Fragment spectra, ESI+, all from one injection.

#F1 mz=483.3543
strong (>30%): 98.097 [C6H12N+] 210.149 [C12H20NO2+] 337.213 [C18H29N2O4+] 354.239 [C18H32N3O4+]
medium (5-30%): 81.070 [C6H9+] 95.049 [C6H7O+] 100.076 [C5H10NO+] 100.112 [C6H14N+] 111.044 [C6H7O2+] 128.071 [C6H10NO2+] 182.154 [C11H20NO+] 208.134 [C12H18NO2+] 209.165 [C12H21N2O+] 227.176 [C12H23N2O2+] 228.160 [C12H22NO3+] 240.161 244.202 [C12H26N3O2+] 336.228 [C18H30N3O3+] 402.158 448.160 451.327 [C24H43N4O4+ loss of CH4O] 466.175
ID: Likely formula C25H46N4O5 ([M+H]+, ion C25H47N4O5+). RT 5.5 min.

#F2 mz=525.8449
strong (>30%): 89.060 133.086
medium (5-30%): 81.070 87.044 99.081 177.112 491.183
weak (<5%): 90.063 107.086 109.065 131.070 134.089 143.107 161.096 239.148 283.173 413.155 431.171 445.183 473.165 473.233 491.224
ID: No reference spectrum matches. No formula scored well. Low-mass fragments fit 133.086 C6H13O3+, 99.081 C6H11O+, 89.060 C4H9O2+, 87.044 C4H7O2+, 81.070 C6H9+. RT 6.4 min.

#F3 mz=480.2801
strong (>30%): 87.044 [C4H7O2+] 121.065 [C8H9O+] 165.091 [C10H13O2+]
medium (5-30%): 89.060 [C4H9O2+] 91.054 [C7H7+] 93.070 [C7H9+] 95.049 [C6H7O+] 131.070 [C6H11O3+] 133.086 [C6H13O3+] 135.081 [C9H11O+] 147.080 [C10H11O+] 163.075 [C10H11O2+] 209.117 [C12H17O3+] 399.178 417.195 427.167 445.185 463.197
weak (<5%): 139.075 [C8H11O2+] 149.096 [C10H13O+] 207.102 [C12H15O3+] 445.235
ID: Likely formula C22H38O10 ([M+NH4]+, ion C22H42NO10+). RT 6.6 min.

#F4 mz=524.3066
strong (>30%): 87.044 [C4H7O2+] 121.065 [C8H9O+] 165.091 [C10H13O2+]
medium (5-30%): 89.060 [C4H9O2+] 93.070 [C7H9+] 95.049 [C6H7O+] 131.070 [C6H11O3+] 133.086 [C6H13O3+] 147.080 [C10H11O+] 209.117 [C12H17O3+]
weak (<5%): 91.054 [C7H7+] 119.086 [C9H11+] 135.080 [C9H11O+] 139.075 149.096 157.086 163.075 [C10H11O2+] 175.097 219.123 443.209 471.199 489.215
ID: Likely formula C24H42O11 ([M+NH4]+, ion C24H46NO11+). RT 6.7 min.

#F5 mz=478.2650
strong (>30%): 87.044 [C4H7O2+] 103.039 [C4H7O3+] 121.065 [C8H9O+] 165.091 [C10H13O2+]
medium (5-30%): 89.060 [C4H9O2+] 91.054 [C7H7+] 93.070 [C7H9+] 95.049 [C6H7O+] 131.070 [C6H11O3+] 133.086 [C6H13O3+] 135.081 [C9H11O+] 147.065 [C6H11O4+] 147.080 [C10H11O+] 175.097 [C8H15O4+] 179.107 [C11H15O2+] 209.117 [C12H17O3+] 461.240 [C22H37O10+ loss of NH3]
weak (<5%): 139.075 149.096 [C10H13O+] 235.116 329.197 478.270 [precursor]
ID: Tentatively O=C(O)COCCOCCOCCOCCOCCOCCOCCOc1ccccc1 (C22H36O10, [M+NH4]+). RT 7.1 min.
Possible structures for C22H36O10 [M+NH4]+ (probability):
O=C(O)COCCOCCOCCOCCOCCOCCOCCOc1ccccc1, p=0.53
other, p=0.47

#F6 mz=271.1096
strong (>30%): 215.047 [C9H12O4P+ loss of C4H8] 271.109 [precursor]
medium (5-30%): 187.015 [C7H8O4P+ loss of C6H12]
weak (<5%): 117.070
ID: Likely formula C13H19O4P ([M+H]+, ion C13H20O4P+). RT 7.1 min.

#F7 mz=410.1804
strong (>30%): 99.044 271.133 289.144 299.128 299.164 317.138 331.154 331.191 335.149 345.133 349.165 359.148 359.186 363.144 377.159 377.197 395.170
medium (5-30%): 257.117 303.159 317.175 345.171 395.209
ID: Reads as calcium adduct ion (CaC15H31N4O5Na+). RT 7.3 min.

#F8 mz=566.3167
strong (>30%): 87.044 [C4H7O2+] 103.039 [C4H7O3+] 121.065 [C8H9O+] 165.091 [C10H13O2+]
medium (5-30%): 89.060 [C4H9O2+] 91.054 [C7H7+] 93.070 [C7H9+] 95.049 [C6H7O+] 131.070 [C6H11O3+] 133.086 [C6H13O3+] 135.080 [C9H11O+] 147.065 [C6H11O4+] 147.081 [C10H11O+] 175.097 [C8H15O4+] 209.117 [C12H17O3+]
weak (<5%): 99.044 [C5H7O2+] 107.086 119.085 139.076 [C8H11O2+] 149.096 [C10H13O+] 179.107 235.116
ID: Tentatively O=C(O)COCCOCCOCCOCCOCCOCCOCCOCCOCCOc1ccccc1 (C26H44O12, [M+NH4]+). RT 7.3 min.
Possible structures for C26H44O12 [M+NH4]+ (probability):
O=C(O)COCCOCCOCCOCCOCCOCCOCCOCCOCCOc1ccccc1, p=0.56
other, p=0.44

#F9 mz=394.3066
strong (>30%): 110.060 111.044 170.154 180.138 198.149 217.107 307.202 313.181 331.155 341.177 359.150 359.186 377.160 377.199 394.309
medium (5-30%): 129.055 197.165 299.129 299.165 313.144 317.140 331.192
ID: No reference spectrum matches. Tentative formulas, best first: C22H40N3O3+ (score 0.12, explains 45%). Low-mass fragments fit 170.154 C10H20NO+, 129.055 C6H9O3+, 111.044 C6H7O2+, 110.060 C6H8NO+. RT 7.4 min.

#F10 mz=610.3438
strong (>30%): 87.044 [C4H7O2+] 103.039 [C4H7O3+ (*CCOCC(=O)O)] 121.065 [C8H9O+ (*CCOc1ccccc1)] 165.091 [C10H13O2+ (*CCOCCOc1ccccc1)]
medium (5-30%): 89.060 [C4H9O2+] 91.054 [C7H7+] 93.070 [C7H9+] 95.049 [C6H7O+ (*Oc1ccccc1)] 107.086 [C8H11+] 131.070 [C6H11O3+] 133.086 [C6H13O3+] 135.080 [C9H11O+] 139.075 [C8H11O2+ (*OCCOc1ccccc1)] 147.065 [C6H11O4+ (*CCOCCOCC(=O)O)] 147.081 [C10H11O+] 175.097 [C8H15O4+] 209.117 [C12H17O3+ (*CCOCCOCCOc1ccccc1)] 235.115
weak (<5%): 99.044 [C5H7O2+] 149.096 [C10H13O+] 191.091 [C8H15O5+ (*CCOCCOCCOCC(=O)O)] 226.180 [C13H24NO2+]
ID: [M+NH4]+ of C28H48O13, probably O=C(O)COCCOCCOCCOCCOCCOCCOCCOCCOCCOCCOc1ccccc1. RT 7.4 min.
Possible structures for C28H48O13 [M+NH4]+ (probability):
O=C(O)COCCOCCOCCOCCOCCOCCOCCOCCOCCOCCOc1ccccc1, p=0.71
other, p=0.29

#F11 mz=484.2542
strong (>30%): 81.070 [C6H9+] 93.070 [C7H9+] 95.049 [C6H7O+] 95.086 [C7H11+] 107.086 [C8H11+] 109.065 [C7H9O+] 119.085 [C9H11+] 121.101 [C9H13+] 123.080 [C8H11O+] 135.081 [C9H11O+] 145.101 [C11H13+] 165.091 [C10H13O2+] 343.154 357.170 [C21H25O5+] 371.148 [C21H23O6+] 371.187 389.155 417.199 [C19H31NO9+•] 421.180 435.155 449.174 449.227
ID: Ion formula C24H38NO9+; adduct and structure open. This scan alone may not settle the call. RT 7.6 min.

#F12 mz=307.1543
strong (>30%): 107.086 [C8H11+] 109.101 [C8H13+] 119.086 [C9H11+] 121.101 [C9H13+] 133.101 [C10H13+] 145.101 [C11H13+] 149.096 [C10H13O+] 151.075 [C9H11O2+] 159.117 [C12H15+] 173.096 [C12H13O+] 173.133 [C13H17+] 187.112 [C13H15O+] 201.128 [C14H17O+] 219.138 [C14H19O2+ loss of C3H4O3] 229.123 [C15H17O2+ loss of C2H6O3] 243.138 [C16H19O2+ loss of CH2O2 + H2O] 247.133 [C15H19O3+ loss of C2H4O2] 261.149 [C16H21O3+ loss of CH2O2] 271.170 289.144 [C17H21O4+ loss of H2O] 289.180 307.154 [precursor]
ID: Ion formula C17H23O5+; adduct and structure open. RT 7.6 min.

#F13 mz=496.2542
strong (>30%): 192.138 [C12H18NO+] 324.265 342.275 461.222
medium (5-30%): 81.070 [C6H9+] 89.060 [C4H9O2+] 95.086 [C7H11+] 96.081 99.044 [C5H7O2+] 100.112 107.086 [C8H11+] 109.065 [C7H9O+] 119.049 [C8H7O+] 121.101 [C9H13+] 135.081 [C9H11O+] 159.117 [C12H15+] 209.164 226.144 [C12H20NO3+] 227.176 383.186 [C23H27O5+] 429.196 447.211
ID: Best ion formula, uncertain: C25H38NO9+. RT 7.9 min.

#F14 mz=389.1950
strong (>30%): 389.197 [precursor]
medium (5-30%): 81.070 [C6H9+] 93.070 [C7H9+] 95.049 [C6H7O+] 95.085 [C7H11+] 107.085 [C8H11+] 109.065 [C7H9O+] 119.086 [C9H11+] 121.101 [C9H13+] 147.080 [C10H11O+] 149.095 [C10H13O+] 157.101 [C12H13+] 171.117 [C13H15+] 183.117 [C14H15+] 185.133 [C14H17+] 189.091 [C12H13O2+] 225.127 [C16H17O+] 283.169 [C19H23O2+] 311.164 [C20H23O3+ loss of C2H6O3] 327.196 [C21H27O3+ loss of CH2O3] 353.175 [C22H25O4+ loss of 2 H2O] 371.184 [C22H27O5+ loss of H2O]
ID: Best ion formula, uncertain: C22H29O6+. RT 7.9 min.

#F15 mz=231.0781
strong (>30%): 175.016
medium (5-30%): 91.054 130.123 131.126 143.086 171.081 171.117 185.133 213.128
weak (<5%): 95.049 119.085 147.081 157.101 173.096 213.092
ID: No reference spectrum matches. No formula scored well. Neutral losses: C4H8 to 175.016. Low-mass fragments fit 143.086 C11H11+, 91.054 C7H7+. RT 8.1 min.

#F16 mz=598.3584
strong (>30%): 89.060 [C4H9O2+] 133.086 [C6H13O3+] 135.081 [C9H11O+] 161.096 [C11H13O+] 267.159 [C15H23O4+] 311.186 [C17H27O5+] 355.212 [C19H31O6+]
medium (5-30%): 87.044 [C4H7O2+] 105.070 [C8H9+] 121.065 [C8H9O+] 133.065 [C9H9O+] 133.101 [C10H13+] 177.112 [C8H17O4+] 179.107 [C11H15O2+] 187.112 [C13H15O+] 205.122 [C13H17O2+] 223.133 [C13H19O3+] 249.149 [C15H21O3+]
weak (<5%): 91.054 [C7H7+] 99.044 107.049 [C7H7O+] 163.112 [C11H15O+]
ID: [M+NH4]+ of C31H48O10; a weak lead is CC(C)(c1ccc(OCCOCCOCCOCCO)cc1)c1ccc(OCCOCCOCCOCCO)cc1 or something close to it. RT 8.7 min.
Possible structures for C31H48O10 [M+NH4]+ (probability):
CC(C)(c1ccc(OCCOCCOCCOCCO)cc1)c1ccc(OCCOCCOCCOCCO)cc1, p=0.37
CCC(c1ccc(OCCOCCOCCOCCO)cc1)c1ccc(OCCOCCOCCOCCO)cc1, p=0.07
CC(C)(c1ccc(OCCOCCOCCO)cc1)c1ccc(OCCOCCOCCOCCO)c(CCO)c1, p=0.03
other, p=0.53

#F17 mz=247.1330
strong (>30%): 124.087 149.060 [C9H9O2+ loss of C6H10O] 247.133 [precursor]
medium (5-30%): 83.049 [C5H7O+] 97.065 [C6H9O+] 115.075 [C6H11O2+] 121.028 [C7H5O2+] 131.086 [C10H11+] 145.101 [C11H13+] 159.117 [C12H15+ loss of C3H4O3] 169.102 [C13H13+ loss of C2H6O3] 173.097 [C12H13O+ loss of C3H6O2] 173.132 [C13H17+ loss of C2H2O3] 187.112 [C13H15O+ loss of C2H4O2] 201.128 [C14H17O+ loss of CH2O2] 211.112 [C15H15O+ loss of 2 H2O] 219.138 [C14H19O2+ loss of CO] 229.122 [C15H17O2+ loss of H2O] 229.159
weak (<5%): 183.117 [C14H15+ loss of CH2O2 + H2O] 187.148 229.087
ID: Ion formula C15H19O3+; adduct and structure open. RT 8.8 min.

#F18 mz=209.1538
strong (>30%): 149.060 153.091 [C9H13O2+ loss of C4H8] 209.153 [precursor]
medium (5-30%): 81.070 [C6H9+] 83.049 [C5H7O+] 93.070 [C7H9+] 95.086 [C7H11+] 99.044 [C5H7O2+] 107.086 [C8H11+] 109.101 [C8H13+] 121.101 [C9H13+ loss of C4H8O2] 131.086 [C10H11+ loss of C3H10O2] 133.101 [C10H13+ loss of C3H8O2] 135.081 [C9H11O+ loss of C4H10O] 135.117 [C10H15+ loss of C3H6O2] 149.096 [C10H13O+ loss of C3H8O] 149.133 [C11H17+ loss of C2H4O2] 151.112 [C10H15O+ loss of C3H6O] 163.112 [C11H15O+ loss of C2H6O] 163.148 [C12H19+ loss of CH2O2] 173.133 [C13H17+ loss of 2 H2O] 191.143 [C13H19O+ loss of H2O]
ID: Likely formula C13H20O2 ([M+H]+, ion C13H21O2+). RT 8.9 min.
Possible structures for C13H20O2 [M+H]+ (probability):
CC(=O)C=CC12OC1(C)CCCC2(C)C, p=0.12
CC1=CC(=O)CC(C)(C)C1C=CC(C)O, p=0.06
other, p=0.82

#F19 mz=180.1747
strong (>30%): 180.175 [precursor]
medium (5-30%): 81.070 [C6H9+ loss of C6H13N] 93.070 [C7H9+ loss of C5H13N] 95.086 [C7H11+ loss of C5H11N] 96.044 107.085 [C8H11+ loss of C4H11N] 110.060 121.101 [C9H13+ loss of C3H9N] 163.149 [C12H19+ loss of NH3] 165.091
weak (<5%): 79.055 [C6H7+] 82.065 [C5H8N+ loss of C7H14] 96.081 [C6H10N+ loss of C6H12] 97.101 [C7H13+ loss of C5H9N] 120.089 124.076 124.112 [C8H14N+ loss of C4H8] 135.117 [C10H15+ loss of C2H7N] 138.056 152.032 152.080 162.091
ID: Ion formula C12H22N+; adduct and structure open. RT 9.2 min.

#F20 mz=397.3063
strong (>30%): 226.144 [C12H20NO3+] 243.171 [C12H23N2O3+]
medium (5-30%): 81.070 [C6H9+] 98.097 [C6H12N+] 116.107 [C6H14NO+] 198.149 [C11H20NO2+] 225.160 [C12H21N2O2+]
weak (<5%): 95.086 99.080 128.071 [C6H10NO2+] 137.133 [C10H17+]
ID: Likely formula C22H40N2O4 ([M+H]+, ion C22H41N2O4+). RT 9.3 min.

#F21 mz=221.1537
strong (>30%): 119.049 [C8H7O+] 120.053 161.133 [C12H17+ loss of C2H4O2] 221.154 [precursor]
medium (5-30%): 105.070 [C8H9+] 119.086 [C9H11+] 133.101 [C10H13+ loss of C4H8O2] 147.117 [C11H15+ loss of C3H6O2] 151.075 [C9H11O2+ loss of C5H10] 161.096 [C11H13O+ loss of C3H8O] 175.148 [C13H19+ loss of CH2O2] 203.143 [C14H19O+ loss of H2O]
weak (<5%): 91.054 [C7H7+] 93.070 [C7H9+] 95.086 [C7H11+] 107.086 [C8H11+] 109.065 [C7H9O+] 121.101 [C9H13+] 135.117 [C10H15+ loss of C4H6O2] 145.101 [C11H13+ loss of C3H8O2] 163.112 [C11H15O+ loss of C3H6O] 179.143 [C12H19O+ loss of C2H2O]
ID: Ion formula C14H21O2+; adduct and structure open. RT 9.7 min.

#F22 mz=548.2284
strong (>30%): 135.081 [C9H11O+] 281.081 [C17H13O4+] 331.133 [C22H19O3+] 375.123 [C23H19O5+] 419.149 [C25H23O6+]
medium (5-30%): 81.070 [C6H9+] 93.070 [C7H9+] 95.049 [C6H7O+] 95.086 [C7H11+] 107.086 [C8H11+] 109.101 [C8H13+] 119.086 [C9H11+] 121.029 [C7H5O2+] 121.065 [C8H9O+] 121.101 [C9H13+] 123.044 [C7H7O2+] 133.101 [C10H13+] 237.091 [C16H13O2+] 345.185 [C24H25O2+] 389.175 [C25H25O4+] 437.160 [C25H25O7+] 513.190 [C31H29O7+ loss of H2O + NH3]
ID: Likely formula C31H30O8 ([M+NH4]+, ion C31H34NO8+). RT 9.9 min.

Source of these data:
Source given for the study: environmental samples
Instrument: Q Exactive
Study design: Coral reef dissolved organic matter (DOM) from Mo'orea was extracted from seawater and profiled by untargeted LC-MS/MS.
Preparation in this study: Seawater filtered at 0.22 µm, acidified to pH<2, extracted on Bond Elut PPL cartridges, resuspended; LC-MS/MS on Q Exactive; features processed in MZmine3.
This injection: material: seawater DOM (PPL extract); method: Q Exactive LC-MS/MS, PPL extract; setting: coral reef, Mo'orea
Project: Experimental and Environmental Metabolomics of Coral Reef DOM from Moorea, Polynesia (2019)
